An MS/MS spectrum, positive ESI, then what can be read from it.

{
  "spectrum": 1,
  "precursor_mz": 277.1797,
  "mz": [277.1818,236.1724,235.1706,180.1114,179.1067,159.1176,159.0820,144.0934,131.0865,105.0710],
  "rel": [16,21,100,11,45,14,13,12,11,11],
  "ion": ["precursor","","C15H23O2+ loss of C2H2O","","C11H15O2+ loss of C6H10O","C12H15+","","","C10H11+","C8H9+"]
}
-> Likely formula C17H24O3 ([M+H]+, ion C17H25O3+). Confidence 0.78. Retention time: 6.9 min.
Possible structures for C17H24O3 [M+H]+ (probability): C=C1C(C2C(CCC(C)=O)C2(C)C)=CCC1OC(C)=O 14% | none of these 86%

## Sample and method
Source: Homo sapiens
MS platform: maXis
Preparation in this study: Breast milk extracted with different solvents; C18 reversed-phase UHPLC, Bruker maXis Impact, positive mode LC-MS/MS.
Material: breast milk
Method: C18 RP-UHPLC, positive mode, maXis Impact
Dataset: Breast Milk metabolomics - Solvent Screen
